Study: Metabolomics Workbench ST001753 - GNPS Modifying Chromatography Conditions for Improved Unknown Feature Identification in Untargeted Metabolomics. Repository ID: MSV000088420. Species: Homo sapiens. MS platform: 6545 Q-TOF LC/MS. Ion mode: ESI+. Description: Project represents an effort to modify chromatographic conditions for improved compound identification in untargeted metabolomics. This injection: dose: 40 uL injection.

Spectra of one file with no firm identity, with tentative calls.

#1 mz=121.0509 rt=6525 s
52.018 : 6.2 C3H2N+ loss of C2H3N3; 67.029 : 14.2 C3H3N2+ loss of C2H2N2; 94.040 : 60.4 C4H4N3+ loss of HCN; 121.051 : 100.0 precursor
Assignment: Likely Purine, c1ncc2nc[nH]c2n1 (C5H4N4, [M+H]+). Confidence 0.86.
Ranked candidates for C5H4N4 [M+H]+: Purine, c1ncc2nc[nH]c2n1 (0.86) | not listed (0.14)

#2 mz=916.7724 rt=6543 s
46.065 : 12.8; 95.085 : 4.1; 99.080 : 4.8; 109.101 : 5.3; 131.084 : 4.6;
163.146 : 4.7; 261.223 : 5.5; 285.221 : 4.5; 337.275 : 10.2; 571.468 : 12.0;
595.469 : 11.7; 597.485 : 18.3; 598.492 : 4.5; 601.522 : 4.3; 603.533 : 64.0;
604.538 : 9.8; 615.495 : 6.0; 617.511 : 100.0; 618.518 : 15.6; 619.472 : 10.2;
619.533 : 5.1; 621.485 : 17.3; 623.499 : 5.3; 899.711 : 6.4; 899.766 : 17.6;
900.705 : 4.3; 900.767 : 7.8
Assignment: Small ions: 109.101 C8H13+, 46.065 C2H8N+.

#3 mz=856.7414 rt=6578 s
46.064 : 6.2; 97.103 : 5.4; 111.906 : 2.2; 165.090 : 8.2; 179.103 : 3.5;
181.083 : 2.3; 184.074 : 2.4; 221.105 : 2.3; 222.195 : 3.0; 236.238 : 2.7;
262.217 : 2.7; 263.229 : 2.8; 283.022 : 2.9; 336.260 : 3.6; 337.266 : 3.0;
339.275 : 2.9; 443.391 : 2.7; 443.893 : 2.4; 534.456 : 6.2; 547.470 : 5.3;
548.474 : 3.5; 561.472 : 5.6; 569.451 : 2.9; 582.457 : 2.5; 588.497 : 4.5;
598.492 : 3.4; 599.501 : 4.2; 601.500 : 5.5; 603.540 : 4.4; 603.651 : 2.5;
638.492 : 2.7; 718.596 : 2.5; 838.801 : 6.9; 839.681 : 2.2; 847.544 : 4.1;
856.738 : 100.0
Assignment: Best ion formula, uncertain: C54H98NO6+.

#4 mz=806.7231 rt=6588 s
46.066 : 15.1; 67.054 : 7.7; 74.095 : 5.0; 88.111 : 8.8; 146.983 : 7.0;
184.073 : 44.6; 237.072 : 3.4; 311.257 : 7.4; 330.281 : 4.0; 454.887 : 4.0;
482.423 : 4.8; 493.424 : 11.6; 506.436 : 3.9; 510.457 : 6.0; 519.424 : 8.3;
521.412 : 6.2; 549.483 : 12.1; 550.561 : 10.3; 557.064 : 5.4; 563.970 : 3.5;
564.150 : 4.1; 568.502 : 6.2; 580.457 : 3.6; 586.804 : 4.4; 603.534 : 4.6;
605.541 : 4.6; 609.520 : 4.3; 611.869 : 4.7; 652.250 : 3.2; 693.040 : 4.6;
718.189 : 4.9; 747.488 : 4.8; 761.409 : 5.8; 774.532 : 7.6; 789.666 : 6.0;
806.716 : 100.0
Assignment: Small ions: 88.111 C5H14N+, 67.054 C5H7+.

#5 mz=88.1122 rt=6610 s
41.039 : 31.7 C3H5+ loss of C2H9N; 43.055 : 36.0 C3H7+ loss of C2H7N; 44.051 : 11.0; 46.065 : 100.0 C2H8N+ loss of C3H6; 55.934 : 6.2;
55.957 : 6.7; 58.065 : 6.7 C3H8N+ loss of C2H6; 60.081 : 9.6 C3H10N+ loss of C2H4; 88.113 : 13.5 precursor
Assignment: C5H14N+; most likely C5H13N as [M+H]+. No structure assigned. Likely class: Organonitrogen compounds. Confidence 0.89.
Ranked candidates for C5H13N [M+H]+: N-ethylpropan-1-amine, CCCNCC (0.16) | N,N-dimethylpropan-1-amine, CCCN(C)C (0.08) | N-ethylpropan-2-amine, CCNC(C)C (0.04) | methanidyl-methyl-propan-2-ylazanium, [CH2-][NH+](C)C(C)C (0.03) | not listed (0.69)

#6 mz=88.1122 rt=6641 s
41.039 : 25.8 C3H5+ loss of C2H9N; 43.055 : 46.9 C3H7+ loss of C2H7N; 44.050 : 9.8 C2H6N+ loss of C3H8; 46.065 : 100.0 C2H8N+ loss of C3H6; 55.935 : 4.7;
60.081 : 15.4 C3H10N+ loss of C2H4; 72.937 : 4.2; 88.112 : 16.6 precursor
Assignment: C5H14N+; most likely C5H13N as [M+H]+. No structure assigned. Likely class: Organonitrogen compounds. Confidence 0.89.
Ranked candidates for C5H13N [M+H]+: N-ethylpropan-1-amine, CCCNCC (0.16) | N,N-dimethylpropan-1-amine, CCCN(C)C (0.08) | N-ethylpropan-2-amine, CCNC(C)C (0.04) | methanidyl-methyl-propan-2-ylazanium, [CH2-][NH+](C)C(C)C (0.03) | not listed (0.69)

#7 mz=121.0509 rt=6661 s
52.019 : 4.3 C3H2N+ loss of C2H3N3; 67.029 : 19.9 C3H3N2+ loss of C2H2N2; 94.040 : 64.6 C4H4N3+ loss of HCN; 121.051 : 100.0 precursor
Assignment: Likely Purine, c1ncc2nc[nH]c2n1 (C5H4N4, [M+H]+). Confidence 0.86.
Ranked candidates for C5H4N4 [M+H]+: Purine, c1ncc2nc[nH]c2n1 (0.86) | not listed (0.14)

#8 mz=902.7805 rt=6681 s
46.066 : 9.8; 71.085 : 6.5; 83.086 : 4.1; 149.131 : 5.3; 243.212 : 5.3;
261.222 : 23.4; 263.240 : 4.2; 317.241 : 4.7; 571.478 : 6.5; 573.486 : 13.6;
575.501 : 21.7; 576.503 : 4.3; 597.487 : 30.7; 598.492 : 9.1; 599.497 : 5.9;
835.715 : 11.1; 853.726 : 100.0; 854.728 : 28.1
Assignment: Small ions: 71.085 C5H11+, 46.066 C2H8N+.

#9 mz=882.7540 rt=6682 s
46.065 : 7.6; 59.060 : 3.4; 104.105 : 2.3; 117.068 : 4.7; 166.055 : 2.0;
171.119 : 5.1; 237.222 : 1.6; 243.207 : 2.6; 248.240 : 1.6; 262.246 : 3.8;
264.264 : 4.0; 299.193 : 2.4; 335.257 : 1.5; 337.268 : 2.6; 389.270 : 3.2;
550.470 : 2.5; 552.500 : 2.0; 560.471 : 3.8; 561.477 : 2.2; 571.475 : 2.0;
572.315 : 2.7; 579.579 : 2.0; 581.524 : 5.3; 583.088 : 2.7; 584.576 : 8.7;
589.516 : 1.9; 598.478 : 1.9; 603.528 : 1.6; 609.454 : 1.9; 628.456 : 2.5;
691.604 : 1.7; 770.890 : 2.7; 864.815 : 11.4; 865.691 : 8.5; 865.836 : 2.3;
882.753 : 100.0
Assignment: Small ions: 59.060 C2H7N2+, 46.065 C2H8N+.

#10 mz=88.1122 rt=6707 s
41.039 : 44.3 C3H5+ loss of C2H9N; 43.055 : 60.5 C3H7+ loss of C2H7N; 44.050 : 6.3 C2H6N+ loss of C3H8; 46.066 : 100.0 C2H8N+ loss of C3H6; 55.934 : 8.0;
55.957 : 12.5; 58.066 : 7.9 C3H8N+ loss of C2H6; 60.081 : 8.9 C3H10N+ loss of C2H4; 88.111 : 12.9 precursor
Assignment: C5H14N+; most likely C5H13N as [M+H]+. No structure assigned. Likely class: Organonitrogen compounds. Confidence 0.89.
Ranked candidates for C5H13N [M+H]+: N-ethylpropan-1-amine, CCCNCC (0.16) | N,N-dimethylpropan-1-amine, CCCN(C)C (0.08) | N-ethylpropan-2-amine, CCNC(C)C (0.04) | methanidyl-methyl-propan-2-ylazanium, [CH2-][NH+](C)C(C)C (0.03) | not listed (0.69)

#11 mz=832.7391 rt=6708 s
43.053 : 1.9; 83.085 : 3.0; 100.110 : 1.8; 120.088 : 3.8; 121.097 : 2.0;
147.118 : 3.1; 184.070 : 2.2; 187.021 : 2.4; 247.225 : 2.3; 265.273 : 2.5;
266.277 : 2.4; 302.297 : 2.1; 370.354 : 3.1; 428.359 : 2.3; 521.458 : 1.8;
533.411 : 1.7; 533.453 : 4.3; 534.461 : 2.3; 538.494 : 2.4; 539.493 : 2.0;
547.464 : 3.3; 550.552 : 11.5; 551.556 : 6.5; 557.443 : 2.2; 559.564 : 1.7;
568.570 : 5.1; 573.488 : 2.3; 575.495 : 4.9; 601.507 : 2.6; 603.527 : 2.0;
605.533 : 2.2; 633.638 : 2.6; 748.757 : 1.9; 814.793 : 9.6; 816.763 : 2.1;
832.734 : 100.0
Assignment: The ion is C52H98NO6+.

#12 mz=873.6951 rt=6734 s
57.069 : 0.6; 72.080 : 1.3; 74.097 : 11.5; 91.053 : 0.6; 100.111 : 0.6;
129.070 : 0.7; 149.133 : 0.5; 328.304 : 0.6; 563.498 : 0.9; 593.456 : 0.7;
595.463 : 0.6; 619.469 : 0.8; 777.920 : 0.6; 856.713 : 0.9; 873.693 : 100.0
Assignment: Small ions: 129.070 C10H9+, 91.053 C7H7+, 74.097 C4H12N+, 72.080 C4H10N+, 57.069 C4H9+.

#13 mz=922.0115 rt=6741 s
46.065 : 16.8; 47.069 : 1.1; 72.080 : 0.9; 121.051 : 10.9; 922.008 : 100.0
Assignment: Small ions: 72.080 C4H10N+, 46.065 C2H8N+.

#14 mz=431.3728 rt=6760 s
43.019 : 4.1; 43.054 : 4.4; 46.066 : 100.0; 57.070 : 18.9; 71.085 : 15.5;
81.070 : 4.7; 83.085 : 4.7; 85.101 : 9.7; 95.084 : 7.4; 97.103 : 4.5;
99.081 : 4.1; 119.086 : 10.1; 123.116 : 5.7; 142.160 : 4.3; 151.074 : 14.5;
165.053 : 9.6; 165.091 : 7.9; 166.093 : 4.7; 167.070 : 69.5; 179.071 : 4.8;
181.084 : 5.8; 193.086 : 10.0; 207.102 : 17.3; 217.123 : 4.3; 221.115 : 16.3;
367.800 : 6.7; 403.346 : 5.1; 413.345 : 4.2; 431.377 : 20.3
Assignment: Small ions: 167.070 C9H11O3+, 123.116 C9H15+, 119.086 C9H11+, 85.101 C6H13+, 71.085 C5H11+, 57.070 C4H9+, 46.066 C2H8N+.

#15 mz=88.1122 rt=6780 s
41.039 : 26.2 C3H5+ loss of C2H9N; 43.055 : 31.6 C3H7+ loss of C2H7N; 44.050 : 13.8 C2H6N+ loss of C3H8; 46.066 : 100.0 C2H8N+ loss of C3H6; 58.065 : 7.9 C3H8N+ loss of C2H6;
60.081 : 12.5 C3H10N+ loss of C2H4; 88.112 : 12.0 precursor
Assignment: C5H14N+; most likely C5H13N as [M+H]+. No structure assigned. Likely class: Organonitrogen compounds. Confidence 0.89.
Ranked candidates for C5H13N [M+H]+: N-ethylpropan-1-amine, CCCNCC (0.16) | N,N-dimethylpropan-1-amine, CCCN(C)C (0.08) | N-ethylpropan-2-amine, CCNC(C)C (0.04) | methanidyl-methyl-propan-2-ylazanium, [CH2-][NH+](C)C(C)C (0.03) | not listed (0.69)

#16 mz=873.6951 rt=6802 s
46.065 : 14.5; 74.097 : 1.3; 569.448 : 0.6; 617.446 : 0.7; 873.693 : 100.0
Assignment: Small ions: 74.097 C4H12N+, 46.065 C2H8N+.
